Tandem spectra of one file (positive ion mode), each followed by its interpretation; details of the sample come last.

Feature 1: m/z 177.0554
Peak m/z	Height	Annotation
119.084	9
121.027	29
128.953	9
149.024	100	C8H5O3+
150.027	10
158.830	4
167.032	15
Assignment: Ion formula probably C10H9O3+. This spectrum alone may not be enough to confirm it. (p = 0.64). tR 3.4 min.
Candidates for C10H10O4 [M+H-H2O]+, with the chance of each: Monoethyl phthalate, CCOC(=O)c1ccccc1C(=O)O 19%; other 81%

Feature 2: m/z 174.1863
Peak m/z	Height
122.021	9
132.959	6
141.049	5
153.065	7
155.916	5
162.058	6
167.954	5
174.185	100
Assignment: Ion formula probably C10H24NO+. May be an in-source fragment. tR 3.2 min.

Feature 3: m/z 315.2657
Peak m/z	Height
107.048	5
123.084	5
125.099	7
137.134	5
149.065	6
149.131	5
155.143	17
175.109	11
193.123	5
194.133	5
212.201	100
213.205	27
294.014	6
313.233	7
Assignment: Tentative formulas, best first: C17H35N2O3+, score 0.17. tR 3.0 min.

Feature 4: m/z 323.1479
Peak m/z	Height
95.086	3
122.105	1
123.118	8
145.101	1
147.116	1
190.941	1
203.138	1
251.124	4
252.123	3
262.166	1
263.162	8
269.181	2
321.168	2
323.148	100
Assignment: Ion formula probably C15H24NaO6+. Another ion of the same compound would help confirm this. tR 3.4 min.

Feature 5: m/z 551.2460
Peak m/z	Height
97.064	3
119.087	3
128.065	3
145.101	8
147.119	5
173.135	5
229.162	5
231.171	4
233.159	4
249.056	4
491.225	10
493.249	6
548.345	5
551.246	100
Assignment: The ion is C26H40NaO11+. tR 3.3 min.

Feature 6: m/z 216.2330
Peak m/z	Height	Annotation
97.066	3
97.107	2
124.992	2
141.093	2
144.001	2
156.175	3	C10H22N+
158.128	2
159.077	2
174.185	22	C10H24NO+
175.200	2
194.069	2
198.183	4
198.224	3
216.234	100	C13H30NO+ (precursor)
Assignment: Ion formula probably C13H30NO+. (p = 0.59). tR 3.2 min.

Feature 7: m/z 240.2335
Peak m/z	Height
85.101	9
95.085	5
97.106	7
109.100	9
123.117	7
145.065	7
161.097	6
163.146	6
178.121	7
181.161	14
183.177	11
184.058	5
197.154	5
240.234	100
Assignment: Mass differences fit C3H9N to 181.161. Fragments with one fitting formula: 123.117 C9H15+, 95.085 C7H11+, 85.101 C6H13+. tR 3.4 min.

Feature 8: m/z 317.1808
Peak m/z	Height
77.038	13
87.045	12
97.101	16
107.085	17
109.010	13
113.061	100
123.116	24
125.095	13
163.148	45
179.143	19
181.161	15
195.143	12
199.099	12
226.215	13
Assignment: Fragments with one fitting formula: 113.061 C6H9O2+, 107.085 C8H11+, 97.101 C7H13+, 87.045 C4H7O2+. tR 3.4 min.

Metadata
Organism: Homo sapiens
Instrument: maXis
Study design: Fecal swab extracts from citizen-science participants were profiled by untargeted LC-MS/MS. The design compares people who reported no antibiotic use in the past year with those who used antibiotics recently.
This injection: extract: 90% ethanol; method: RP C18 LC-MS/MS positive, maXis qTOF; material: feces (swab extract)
Title: AMG 500 antibiotics 09222016
Repository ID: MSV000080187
